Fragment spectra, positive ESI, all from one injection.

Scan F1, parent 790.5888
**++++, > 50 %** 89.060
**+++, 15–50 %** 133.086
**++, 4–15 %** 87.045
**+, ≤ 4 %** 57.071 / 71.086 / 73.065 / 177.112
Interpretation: Fragments with one fitting formula: 133.086 C6H13O3+, 89.060 C4H9O2+, 87.045 C4H7O2+. Commonly read as 133.086 (polyethylene glycol unit), 89.060 (polyethylene glycol unit), though other structures fit. Formula: undetermined. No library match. RT 415 s.

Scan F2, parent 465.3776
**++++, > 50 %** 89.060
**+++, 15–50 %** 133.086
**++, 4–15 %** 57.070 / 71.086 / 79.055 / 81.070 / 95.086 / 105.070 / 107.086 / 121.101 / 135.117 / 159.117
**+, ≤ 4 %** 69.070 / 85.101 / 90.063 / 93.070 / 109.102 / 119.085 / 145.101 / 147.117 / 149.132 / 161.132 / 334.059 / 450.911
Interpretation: Fragments with one fitting formula: 133.086 C6H13O3+, 107.086 C8H11+, 105.070 C8H9+, 95.086 C7H11+, 89.060 C4H9O2+, 81.070 C6H9+, 71.086 C5H11+. Commonly read as 133.086 (polyethylene glycol unit), 89.060 (polyethylene glycol unit), though other structures fit. Formula: undetermined. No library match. RT 424 s.

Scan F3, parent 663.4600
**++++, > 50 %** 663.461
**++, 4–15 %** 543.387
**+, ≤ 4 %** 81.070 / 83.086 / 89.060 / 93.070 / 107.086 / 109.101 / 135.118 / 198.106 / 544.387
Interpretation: Ion formula probably C37H66NaO8+. The selected precursor is its M+2 isotope peak. (p = 0.51). RT 427 s.

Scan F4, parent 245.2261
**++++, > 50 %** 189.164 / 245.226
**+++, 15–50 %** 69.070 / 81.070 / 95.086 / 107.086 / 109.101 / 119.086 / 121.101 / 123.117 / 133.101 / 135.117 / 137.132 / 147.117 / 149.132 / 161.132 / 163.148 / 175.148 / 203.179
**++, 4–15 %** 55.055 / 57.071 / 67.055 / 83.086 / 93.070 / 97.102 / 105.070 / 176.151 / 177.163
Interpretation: The ion at 123.117 would be the monomer if this is a proton-bound dimer. Fragments with one fitting formula: 163.148 C12H19+, 161.132 C12H17+, 149.132 C11H17+, 147.117 C11H15+, 137.132 C10H17+, 135.117 C10H15+, 133.101 C10H13+, 123.117 C9H15+, 119.086 C9H11+, 109.101 C8H13+, 107.086 C8H11+, 105.070 C8H9+, 97.102 C7H13+, 95.086 C7H11+, 93.070 C7H9+, 83.086 C6H11+, 81.070 C6H9+, 69.070 C5H9+. Formula: undetermined. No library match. RT 437 s.

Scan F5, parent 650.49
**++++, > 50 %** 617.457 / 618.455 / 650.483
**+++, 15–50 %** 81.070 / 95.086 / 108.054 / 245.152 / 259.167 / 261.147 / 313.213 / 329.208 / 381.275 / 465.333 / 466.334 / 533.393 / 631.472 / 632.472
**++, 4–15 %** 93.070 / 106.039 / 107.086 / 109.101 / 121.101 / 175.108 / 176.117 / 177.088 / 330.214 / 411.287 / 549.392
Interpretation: Fragments with one fitting formula: 109.101 C8H13+, 107.086 C8H11+, 95.086 C7H11+, 93.070 C7H9+, 81.070 C6H9+. Formula: undetermined. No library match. RT 450 s.

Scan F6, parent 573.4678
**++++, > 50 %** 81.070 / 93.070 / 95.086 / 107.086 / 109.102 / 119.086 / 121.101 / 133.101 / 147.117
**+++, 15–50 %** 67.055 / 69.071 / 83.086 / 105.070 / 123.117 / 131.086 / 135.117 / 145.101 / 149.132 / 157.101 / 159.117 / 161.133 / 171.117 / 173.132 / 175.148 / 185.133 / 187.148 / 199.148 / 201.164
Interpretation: Fragments with one fitting formula: 173.132 C13H17+, 171.117 C13H15+, 161.133 C12H17+, 159.117 C12H15+, 157.101 C12H13+, 149.132 C11H17+, 147.117 C11H15+, 145.101 C11H13+, 135.117 C10H15+, 133.101 C10H13+, 131.086 C10H11+, 123.117 C9H15+, 119.086 C9H11+, 109.102 C8H13+, 107.086 C8H11+, 105.070 C8H9+, 95.086 C7H11+, 93.070 C7H9+, 83.086 C6H11+, 81.070 C6H9+. Formula: undetermined. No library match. RT 450 s.

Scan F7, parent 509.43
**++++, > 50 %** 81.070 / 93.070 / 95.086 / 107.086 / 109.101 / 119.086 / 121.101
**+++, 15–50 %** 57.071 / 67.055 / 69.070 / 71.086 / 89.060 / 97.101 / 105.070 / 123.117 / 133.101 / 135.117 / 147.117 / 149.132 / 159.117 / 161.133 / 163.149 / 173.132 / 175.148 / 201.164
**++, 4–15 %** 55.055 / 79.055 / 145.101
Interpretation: Fragments with one fitting formula: 163.149 C12H19+, 161.133 C12H17+, 159.117 C12H15+, 149.132 C11H17+, 145.101 C11H13+, 135.117 C10H15+, 133.101 C10H13+, 123.117 C9H15+, 119.086 C9H11+, 109.101 C8H13+, 107.086 C8H11+, 105.070 C8H9+, 97.101 C7H13+, 95.086 C7H11+, 93.070 C7H9+, 89.060 C4H9O2+, 81.070 C6H9+, 79.055 C6H7+, 71.086 C5H11+, 69.070 C5H9+. Commonly read as 89.060 (polyethylene glycol unit), though other structures fit. Formula: undetermined. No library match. RT 454 s.

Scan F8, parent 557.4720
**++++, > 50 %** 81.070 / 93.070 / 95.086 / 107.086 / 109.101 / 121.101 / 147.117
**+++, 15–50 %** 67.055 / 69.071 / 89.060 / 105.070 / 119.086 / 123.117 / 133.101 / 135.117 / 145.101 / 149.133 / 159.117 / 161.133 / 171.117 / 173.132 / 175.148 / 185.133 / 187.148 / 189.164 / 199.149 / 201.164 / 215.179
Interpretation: Fragments with one fitting formula: 173.132 C13H17+, 171.117 C13H15+, 161.133 C12H17+, 159.117 C12H15+, 149.133 C11H17+, 147.117 C11H15+, 145.101 C11H13+, 135.117 C10H15+, 133.101 C10H13+, 123.117 C9H15+, 119.086 C9H11+, 109.101 C8H13+, 107.086 C8H11+, 105.070 C8H9+, 95.086 C7H11+, 93.070 C7H9+, 89.060 C4H9O2+, 81.070 C6H9+. Commonly read as 89.060 (polyethylene glycol unit), though other structures fit. Formula: undetermined. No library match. RT 457 s.

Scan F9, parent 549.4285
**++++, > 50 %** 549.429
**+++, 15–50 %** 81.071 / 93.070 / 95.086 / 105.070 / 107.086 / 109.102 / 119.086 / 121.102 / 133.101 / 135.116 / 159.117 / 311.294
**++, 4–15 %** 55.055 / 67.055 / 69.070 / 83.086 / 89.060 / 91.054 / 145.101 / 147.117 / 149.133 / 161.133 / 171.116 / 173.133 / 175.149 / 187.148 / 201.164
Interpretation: Fragments with one fitting formula: 173.133 C13H17+, 161.133 C12H17+, 159.117 C12H15+, 149.133 C11H17+, 147.117 C11H15+, 145.101 C11H13+, 133.101 C10H13+, 119.086 C9H11+, 109.102 C8H13+, 107.086 C8H11+, 105.070 C8H9+, 95.086 C7H11+, 93.070 C7H9+, 91.054 C7H7+, 89.060 C4H9O2+, 83.086 C6H11+, 69.070 C5H9+. Commonly read as 91.054 (benzyl or tropylium), 89.060 (polyethylene glycol unit), though other structures fit. Formula: undetermined. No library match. RT 463 s.

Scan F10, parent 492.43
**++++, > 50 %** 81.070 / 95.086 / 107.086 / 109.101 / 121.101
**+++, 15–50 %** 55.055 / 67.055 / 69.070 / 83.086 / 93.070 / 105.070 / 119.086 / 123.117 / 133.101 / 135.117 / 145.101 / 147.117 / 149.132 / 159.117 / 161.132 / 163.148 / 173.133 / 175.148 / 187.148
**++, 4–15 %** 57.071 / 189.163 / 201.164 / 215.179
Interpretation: Fragments with one fitting formula: 173.133 C13H17+, 163.148 C12H19+, 161.132 C12H17+, 159.117 C12H15+, 149.132 C11H17+, 147.117 C11H15+, 145.101 C11H13+, 135.117 C10H15+, 133.101 C10H13+, 123.117 C9H15+, 119.086 C9H11+, 109.101 C8H13+, 107.086 C8H11+, 105.070 C8H9+, 95.086 C7H11+, 93.070 C7H9+, 83.086 C6H11+, 81.070 C6H9+, 69.070 C5H9+, 67.055 C5H7+. Formula: undetermined. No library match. RT 463 s.

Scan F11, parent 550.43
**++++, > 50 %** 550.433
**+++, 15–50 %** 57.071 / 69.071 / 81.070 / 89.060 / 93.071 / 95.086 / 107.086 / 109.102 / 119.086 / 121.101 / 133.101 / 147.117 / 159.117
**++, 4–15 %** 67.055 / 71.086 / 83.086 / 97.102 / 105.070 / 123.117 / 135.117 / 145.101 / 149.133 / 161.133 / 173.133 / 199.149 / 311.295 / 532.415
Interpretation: Fragments with one fitting formula: 173.133 C13H17+, 161.133 C12H17+, 159.117 C12H15+, 149.133 C11H17+, 147.117 C11H15+, 135.117 C10H15+, 133.101 C10H13+, 123.117 C9H15+, 119.086 C9H11+, 109.102 C8H13+, 107.086 C8H11+, 105.070 C8H9+, 97.102 C7H13+, 95.086 C7H11+, 93.071 C7H9+, 89.060 C4H9O2+, 83.086 C6H11+, 81.070 C6H9+. Commonly read as 89.060 (polyethylene glycol unit), though other structures fit. Formula: undetermined. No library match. RT 465 s.

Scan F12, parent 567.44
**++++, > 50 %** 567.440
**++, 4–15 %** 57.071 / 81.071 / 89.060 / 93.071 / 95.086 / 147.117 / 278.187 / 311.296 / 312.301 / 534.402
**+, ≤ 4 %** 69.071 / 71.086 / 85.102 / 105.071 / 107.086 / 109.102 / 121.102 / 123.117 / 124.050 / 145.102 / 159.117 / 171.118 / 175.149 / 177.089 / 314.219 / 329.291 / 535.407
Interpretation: Fragments with one fitting formula: 159.117 C12H15+, 147.117 C11H15+, 123.117 C9H15+, 105.071 C8H9+, 95.086 C7H11+. Formula: undetermined. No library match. RT 465 s.

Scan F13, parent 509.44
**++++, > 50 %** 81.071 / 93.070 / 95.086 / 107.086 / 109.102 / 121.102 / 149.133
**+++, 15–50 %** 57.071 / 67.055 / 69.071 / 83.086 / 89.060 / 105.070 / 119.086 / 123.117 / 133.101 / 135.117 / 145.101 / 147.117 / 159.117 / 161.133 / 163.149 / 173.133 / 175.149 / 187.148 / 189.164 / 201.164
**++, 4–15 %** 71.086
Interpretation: Fragments with one fitting formula: 173.133 C13H17+, 163.149 C12H19+, 161.133 C12H17+, 159.117 C12H15+, 149.133 C11H17+, 147.117 C11H15+, 145.101 C11H13+, 135.117 C10H15+, 133.101 C10H13+, 123.117 C9H15+, 119.086 C9H11+, 109.102 C8H13+, 107.086 C8H11+, 105.070 C8H9+, 95.086 C7H11+, 93.070 C7H9+, 89.060 C4H9O2+, 83.086 C6H11+, 81.071 C6H9+. Commonly read as 89.060 (polyethylene glycol unit), though other structures fit. Formula: undetermined. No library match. RT 468 s.

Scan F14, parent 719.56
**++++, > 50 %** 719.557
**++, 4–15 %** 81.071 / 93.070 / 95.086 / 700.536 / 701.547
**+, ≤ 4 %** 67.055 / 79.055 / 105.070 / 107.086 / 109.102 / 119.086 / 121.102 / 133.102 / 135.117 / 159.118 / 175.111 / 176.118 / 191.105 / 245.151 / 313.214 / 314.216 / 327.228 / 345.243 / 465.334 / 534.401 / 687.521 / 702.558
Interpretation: Fragments with one fitting formula: 135.117 C10H15+, 133.102 C10H13+, 119.086 C9H11+, 109.102 C8H13+, 107.086 C8H11+, 105.070 C8H9+, 93.070 C7H9+. Formula: undetermined. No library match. RT 472 s.

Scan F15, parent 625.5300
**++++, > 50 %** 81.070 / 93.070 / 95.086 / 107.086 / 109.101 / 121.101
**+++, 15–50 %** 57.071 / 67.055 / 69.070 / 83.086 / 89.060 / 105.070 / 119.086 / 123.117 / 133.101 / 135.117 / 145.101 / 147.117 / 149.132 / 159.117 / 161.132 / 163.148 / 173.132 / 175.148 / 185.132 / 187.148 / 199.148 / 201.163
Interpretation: Fragments with one fitting formula: 173.132 C13H17+, 149.132 C11H17+, 145.101 C11H13+, 135.117 C10H15+, 133.101 C10H13+, 123.117 C9H15+, 119.086 C9H11+, 109.101 C8H13+, 107.086 C8H11+, 105.070 C8H9+, 95.086 C7H11+, 93.070 C7H9+, 89.060 C4H9O2+, 83.086 C6H11+, 81.070 C6H9+, 69.070 C5H9+, 67.055 C5H7+. Commonly read as 89.060 (polyethylene glycol unit), though other structures fit. Formula: undetermined. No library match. RT 476 s.

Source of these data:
Sample origin: Euphorbiaceae
MS platform: Q-Exactive Plus
Preparation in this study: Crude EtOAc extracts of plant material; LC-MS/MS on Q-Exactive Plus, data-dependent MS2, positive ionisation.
Setting: New Caledonia
Method: Q-Exactive Plus, ddMS2, positive mode
Extract: ethyl acetate
Material: plant crude extract
Study: New Caledonian Euphorbiaceae part2
